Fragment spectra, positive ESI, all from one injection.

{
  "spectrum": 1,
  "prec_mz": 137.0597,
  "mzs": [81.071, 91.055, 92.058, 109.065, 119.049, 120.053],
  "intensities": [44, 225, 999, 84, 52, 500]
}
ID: Likely formula C8H8O2 ([M+H]+, ion C8H9O2+). Much of the strong signal is not assigned to this ion. Observed at 1.8 min.

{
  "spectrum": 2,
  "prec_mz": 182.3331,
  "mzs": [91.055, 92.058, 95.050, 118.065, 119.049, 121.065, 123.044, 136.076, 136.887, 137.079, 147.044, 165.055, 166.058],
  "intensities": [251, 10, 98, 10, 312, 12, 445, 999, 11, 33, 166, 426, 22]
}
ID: No annotation. Observed at 1.8 min.

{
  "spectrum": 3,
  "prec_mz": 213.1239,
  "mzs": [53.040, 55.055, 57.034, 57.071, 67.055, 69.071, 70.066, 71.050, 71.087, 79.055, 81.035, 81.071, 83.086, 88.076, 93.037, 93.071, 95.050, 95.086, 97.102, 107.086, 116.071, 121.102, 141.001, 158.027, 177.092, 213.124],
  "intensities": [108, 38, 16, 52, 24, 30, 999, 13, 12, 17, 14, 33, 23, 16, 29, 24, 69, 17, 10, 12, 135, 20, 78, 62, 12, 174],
  "assignment": ["C4H5+", "", "", "C4H9+", "", "", "C4H8N+", "", "", "", "", "", "", "", "", "", "C6H7O+", "", "", "", "C5H10NO2+", "", "", "", "", "precursor"]
}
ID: Tentatively Pro-Pro, O=C(O)C1CCCN1C(=O)C1CCCN1 or a related isomer (C10H16N2O3, [M+H]+). Likely class: Carboxylic acids and derivatives. Observed at 1.6 min.
Possible structures for C10H16N2O3 [M+H]+ (probability): Pro-Pro, O=C(O)C1CCCN1C(=O)C1CCCN1 0.57; none of these 0.43

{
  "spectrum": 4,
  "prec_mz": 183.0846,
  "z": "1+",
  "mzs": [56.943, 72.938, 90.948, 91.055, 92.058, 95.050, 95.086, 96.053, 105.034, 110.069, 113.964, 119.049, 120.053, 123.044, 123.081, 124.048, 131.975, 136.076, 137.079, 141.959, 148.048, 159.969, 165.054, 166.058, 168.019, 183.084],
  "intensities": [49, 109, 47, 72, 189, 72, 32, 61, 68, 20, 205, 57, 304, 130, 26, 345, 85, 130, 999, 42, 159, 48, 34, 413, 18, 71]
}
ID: Ion formula C9H12NO3+; adduct and structure open. The selected precursor is its M+1 isotope peak. Observed at 1.8 min.

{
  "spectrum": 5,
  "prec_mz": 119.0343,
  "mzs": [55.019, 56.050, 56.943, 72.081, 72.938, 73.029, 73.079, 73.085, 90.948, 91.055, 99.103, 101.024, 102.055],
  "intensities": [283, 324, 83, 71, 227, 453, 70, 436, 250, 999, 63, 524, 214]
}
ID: Likely formula C4H6O4 ([M+H]+, ion C4H7O4+). Much of the strong signal is not assigned to this ion. Observed at 1.9 min.

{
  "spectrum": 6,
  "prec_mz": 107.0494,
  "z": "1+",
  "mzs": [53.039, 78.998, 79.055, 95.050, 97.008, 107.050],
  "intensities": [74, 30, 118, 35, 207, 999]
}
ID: Ion formula C7H7O+; adduct and structure open. Observed at 1.8 min.

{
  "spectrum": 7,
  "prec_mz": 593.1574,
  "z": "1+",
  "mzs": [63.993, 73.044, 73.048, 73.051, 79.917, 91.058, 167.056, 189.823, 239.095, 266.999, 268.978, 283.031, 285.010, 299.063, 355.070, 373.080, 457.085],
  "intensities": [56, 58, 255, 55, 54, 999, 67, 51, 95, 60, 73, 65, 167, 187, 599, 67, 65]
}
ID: Reads as siloxane background ion. Observed at 1.7 min.

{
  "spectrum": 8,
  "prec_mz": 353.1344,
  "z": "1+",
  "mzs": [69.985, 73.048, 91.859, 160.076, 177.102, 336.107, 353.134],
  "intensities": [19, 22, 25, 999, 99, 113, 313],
  "assignment": ["", "", "", "C10H10NO+", "C10H13N2O+", "C16H18NO7+", "precursor"]
}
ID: Tentatively Serotonin glucuronide, NCCc1c[nH]c2ccc(OC3OC(C(=O)O)C(O)C(O)C3O)cc12 or a related isomer (C16H20N2O7, [M+H]+). Observed at 2.1 min.
Possible structures for C16H20N2O7 [M+H]+ (probability): Serotonin glucuronide, NCCc1c[nH]c2ccc(OC3OC(C(=O)O)C(O)C(O)C3O)cc12 0.11; none of these 0.89

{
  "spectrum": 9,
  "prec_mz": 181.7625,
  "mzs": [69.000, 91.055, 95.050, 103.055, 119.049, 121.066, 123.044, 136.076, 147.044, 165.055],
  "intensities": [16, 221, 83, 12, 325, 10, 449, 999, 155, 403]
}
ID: Unassigned. Observed at 1.8 min.

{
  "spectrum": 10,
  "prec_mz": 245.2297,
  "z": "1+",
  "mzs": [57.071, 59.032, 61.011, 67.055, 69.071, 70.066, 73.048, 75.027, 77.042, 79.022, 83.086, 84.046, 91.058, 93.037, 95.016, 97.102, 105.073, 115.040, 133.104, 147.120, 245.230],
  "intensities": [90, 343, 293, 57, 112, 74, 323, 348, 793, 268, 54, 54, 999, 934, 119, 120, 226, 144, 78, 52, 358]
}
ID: Low-mass fragments fit 57.071 C4H9+. Observed at 2.1 min.

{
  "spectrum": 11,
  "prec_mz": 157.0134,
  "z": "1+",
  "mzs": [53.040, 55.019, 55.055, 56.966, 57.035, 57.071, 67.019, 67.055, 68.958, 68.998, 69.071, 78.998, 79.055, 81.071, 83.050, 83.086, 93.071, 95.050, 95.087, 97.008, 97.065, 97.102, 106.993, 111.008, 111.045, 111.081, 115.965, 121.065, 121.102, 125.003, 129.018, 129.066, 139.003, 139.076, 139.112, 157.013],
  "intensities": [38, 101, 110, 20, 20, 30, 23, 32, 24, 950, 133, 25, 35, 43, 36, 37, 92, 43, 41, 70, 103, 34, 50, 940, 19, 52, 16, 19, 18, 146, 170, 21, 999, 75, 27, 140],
  "assignment": ["", "C3H3O+", "", "", "", "", "", "", "", "C3HO2+", "", "", "", "", "", "", "", "", "", "", "", "", "", "C5H3O3+", "", "", "", "", "", "", "C5H5O4+", "", "", "", "", "precursor"]
}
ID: Likely formula C6H4O5 ([M+H]+, ion C6H5O5+). Observed at 1.8 min.
Possible structures for C6H4O5 [M+H]+ (probability): 2-hydroxy-6-oxopyran-4-carboxylic acid, O=C(O)c1cc(O)oc(=O)c1 0.11; 2,5-Furandicarboxylic acid, O=C(O)c1ccc(C(=O)O)o1 0.08; 4-hydroxy-6-oxopyran-3-carboxylic acid, O=C(O)c1coc(=O)cc1O 0.06; 4-hydroxy-6-oxopyran-2-carboxylic acid, O=C(O)c1cc(O)cc(=O)o1 0.05; none of these 0.70

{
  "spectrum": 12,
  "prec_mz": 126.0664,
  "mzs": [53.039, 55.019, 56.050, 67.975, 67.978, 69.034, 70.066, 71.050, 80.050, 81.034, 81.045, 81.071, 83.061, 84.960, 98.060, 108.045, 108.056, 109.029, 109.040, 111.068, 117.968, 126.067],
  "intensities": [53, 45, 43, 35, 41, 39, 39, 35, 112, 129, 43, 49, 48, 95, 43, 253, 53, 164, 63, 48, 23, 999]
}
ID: Likely formula C5H7N3O ([M+H]+, ion C5H8N3O+). Observed at 1.9 min.

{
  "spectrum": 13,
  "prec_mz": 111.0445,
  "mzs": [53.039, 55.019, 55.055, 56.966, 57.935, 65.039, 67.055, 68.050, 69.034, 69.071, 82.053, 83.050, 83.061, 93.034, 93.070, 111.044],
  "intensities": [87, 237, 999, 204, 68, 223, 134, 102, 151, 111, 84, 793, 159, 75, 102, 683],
  "assignment": ["C4H5+", "C3H3O+", "C4H7+", "", "", "C5H5+", "C5H7+", "", "C4H5O+", "", "", "C5H7O+", "", "C6H5O+", "", "precursor"]
}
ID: Likely formula C6H6O2 ([M+H]+, ion C6H7O2+). Observed at 2.3 min.
Possible structures (probability): Hydroquinone, Oc1ccc(O)cc1 as [M+H]+ 0.14; 6-hydroxyhex-4-ynoic acid, O=C(O)CCC#CCO as [M+H-H2O]+ 0.04; none of these 0.82

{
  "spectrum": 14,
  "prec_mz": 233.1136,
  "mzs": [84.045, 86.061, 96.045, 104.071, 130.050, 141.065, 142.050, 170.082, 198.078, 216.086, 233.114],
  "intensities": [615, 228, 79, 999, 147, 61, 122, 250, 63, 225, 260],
  "assignment": ["C4H6NO+", "C4H8NO+", "C5H6NO+", "C4H10NO2+", "C5H8NO3+", "C6H9N2O2+", "C6H8NO3+", "C8H12NO3+", "", "C9H14NO5+", "precursor"]
}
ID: Tentatively CC(CNC(=O)CCC(N)C(=O)O)C(=O)O (C9H16N2O5, [M+H]+). Likely class: Carboxylic acids and derivatives. Observed at 1.7 min.
Possible structures for C9H16N2O5 [M+H]+ (probability): CC(CNC(=O)CCC(N)C(=O)O)C(=O)O 0.55; gamma-Glutamyl-GABA, NC(CCC(=O)NCCCC(=O)O)C(=O)O 0.14; none of these 0.31

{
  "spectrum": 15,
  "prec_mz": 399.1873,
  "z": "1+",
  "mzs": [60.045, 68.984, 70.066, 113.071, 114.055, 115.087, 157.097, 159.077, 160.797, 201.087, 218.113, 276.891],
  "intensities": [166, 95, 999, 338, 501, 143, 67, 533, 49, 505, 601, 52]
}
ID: Low-mass fragments fit 159.077 C6H11N2O3+, 115.087 C5H11N2O+, 114.055 C5H8NO2+, 113.071 C5H9N2O+, 70.066 C4H8N+, 60.045 C2H6NO+. Possible markers: 70.066 (proline immonium). Observed at 1.7 min.

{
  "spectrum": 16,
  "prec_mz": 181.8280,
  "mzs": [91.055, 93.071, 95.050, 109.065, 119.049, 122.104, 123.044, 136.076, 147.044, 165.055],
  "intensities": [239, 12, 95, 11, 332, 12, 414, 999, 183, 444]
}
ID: No annotation. Observed at 1.8 min.

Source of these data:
Source: Mus musculus domesticus
Mass spectrometer: Q Exactive
Material: serum
Study: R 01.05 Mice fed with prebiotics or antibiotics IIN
